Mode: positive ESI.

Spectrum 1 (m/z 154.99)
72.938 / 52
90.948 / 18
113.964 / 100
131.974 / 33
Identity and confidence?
Reads as inorganic or metal-containing ion. Elutes at 3.4 min.

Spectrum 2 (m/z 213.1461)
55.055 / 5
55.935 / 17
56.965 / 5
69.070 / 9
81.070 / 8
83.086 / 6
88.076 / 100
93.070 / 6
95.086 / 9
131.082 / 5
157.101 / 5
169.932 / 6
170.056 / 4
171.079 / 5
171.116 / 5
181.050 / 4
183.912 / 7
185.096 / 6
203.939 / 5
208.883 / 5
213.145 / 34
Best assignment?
Formula: undetermined. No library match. Elutes at 3.4 min.

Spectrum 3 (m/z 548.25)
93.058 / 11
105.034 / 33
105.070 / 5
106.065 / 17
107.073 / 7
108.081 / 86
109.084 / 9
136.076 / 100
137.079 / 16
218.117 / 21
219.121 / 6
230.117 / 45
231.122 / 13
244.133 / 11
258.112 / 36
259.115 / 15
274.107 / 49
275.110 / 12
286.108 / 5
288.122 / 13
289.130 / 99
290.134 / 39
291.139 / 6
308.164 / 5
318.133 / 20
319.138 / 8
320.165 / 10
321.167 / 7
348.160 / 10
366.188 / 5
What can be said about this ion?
Best ion formula, uncertain: C31H35N2O7+. The selected precursor is its M+1 isotope peak. Elutes at 3.4 min.

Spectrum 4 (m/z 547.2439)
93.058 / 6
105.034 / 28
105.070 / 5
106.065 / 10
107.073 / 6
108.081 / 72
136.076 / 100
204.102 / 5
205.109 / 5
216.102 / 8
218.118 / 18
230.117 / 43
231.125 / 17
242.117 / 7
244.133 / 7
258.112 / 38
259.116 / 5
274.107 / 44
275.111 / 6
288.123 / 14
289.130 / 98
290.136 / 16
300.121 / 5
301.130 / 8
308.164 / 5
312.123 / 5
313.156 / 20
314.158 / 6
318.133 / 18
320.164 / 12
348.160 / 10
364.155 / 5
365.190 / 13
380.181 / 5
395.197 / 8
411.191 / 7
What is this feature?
Fragments with one fitting formula: 136.076 C8H10NO+, 108.081 C7H10N+, 106.065 C7H8N+, 105.070 C8H9+. Formula: undetermined. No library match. Elutes at 3.4 min.

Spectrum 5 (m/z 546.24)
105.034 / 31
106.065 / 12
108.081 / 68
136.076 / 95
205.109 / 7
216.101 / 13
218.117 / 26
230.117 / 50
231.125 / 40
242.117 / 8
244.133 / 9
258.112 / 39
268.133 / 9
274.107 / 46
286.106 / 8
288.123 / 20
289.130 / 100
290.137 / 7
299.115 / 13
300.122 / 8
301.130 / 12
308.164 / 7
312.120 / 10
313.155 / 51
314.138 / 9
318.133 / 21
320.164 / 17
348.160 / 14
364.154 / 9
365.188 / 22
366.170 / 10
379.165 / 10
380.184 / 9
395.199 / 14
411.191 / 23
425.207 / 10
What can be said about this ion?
Fragments with one fitting formula: 108.081 C7H10N+, 106.065 C7H8N+. Formula: undetermined. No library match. Elutes at 3.4 min.

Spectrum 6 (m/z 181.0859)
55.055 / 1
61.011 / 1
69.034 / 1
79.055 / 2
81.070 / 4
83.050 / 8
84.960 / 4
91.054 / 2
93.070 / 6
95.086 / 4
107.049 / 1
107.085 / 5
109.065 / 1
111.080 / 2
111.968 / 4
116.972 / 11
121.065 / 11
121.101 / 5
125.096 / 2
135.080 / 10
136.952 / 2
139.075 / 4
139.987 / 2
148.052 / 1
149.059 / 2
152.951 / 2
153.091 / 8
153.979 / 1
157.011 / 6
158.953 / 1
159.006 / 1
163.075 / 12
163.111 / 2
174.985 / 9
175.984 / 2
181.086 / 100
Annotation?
Fragments with one fitting formula: 135.080 C9H11O+, 125.096 C8H13O+, 121.065 C8H9O+, 111.080 C7H11O+, 107.085 C8H11+, 107.049 C7H7O+, 95.086 C7H11+, 93.070 C7H9+, 91.054 C7H7+, 83.050 C5H7O+, 81.070 C6H9+, 79.055 C6H7+, 69.034 C4H5O+, 55.055 C4H7+. Formula: undetermined. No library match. Elutes at 3.4 min.

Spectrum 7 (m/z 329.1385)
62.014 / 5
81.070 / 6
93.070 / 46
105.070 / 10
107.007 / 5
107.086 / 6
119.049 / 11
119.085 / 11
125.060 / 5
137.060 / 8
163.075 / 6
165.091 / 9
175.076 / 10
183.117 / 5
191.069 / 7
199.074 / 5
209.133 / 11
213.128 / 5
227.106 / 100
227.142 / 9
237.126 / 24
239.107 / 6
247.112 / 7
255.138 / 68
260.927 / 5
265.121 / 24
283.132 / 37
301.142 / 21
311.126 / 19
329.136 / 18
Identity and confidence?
Fragments with one fitting formula: 119.085 C9H11+, 107.086 C8H11+, 105.070 C8H9+, 93.070 C7H9+, 81.070 C6H9+. Formula: undetermined. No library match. Elutes at 3.4 min.

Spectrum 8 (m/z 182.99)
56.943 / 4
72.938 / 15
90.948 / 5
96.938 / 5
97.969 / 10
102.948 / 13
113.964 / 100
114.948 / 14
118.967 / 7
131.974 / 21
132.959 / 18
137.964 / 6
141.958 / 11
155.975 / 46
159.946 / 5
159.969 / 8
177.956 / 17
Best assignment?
Reads as inorganic or metal-containing ion. Elutes at 3.4 min.

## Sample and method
Sample origin: Euphorbiaceae
MS platform: Q-Exactive Plus
Preparation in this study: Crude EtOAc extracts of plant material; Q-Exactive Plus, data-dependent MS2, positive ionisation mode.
Sample metadata: method: Q-Exactive Plus, ddMS2, positive mode; material: plant crude extract; extract: ethyl acetate; setting: New Caledonia
Data set: New Caledonian Euphorbiaceae part1
Repository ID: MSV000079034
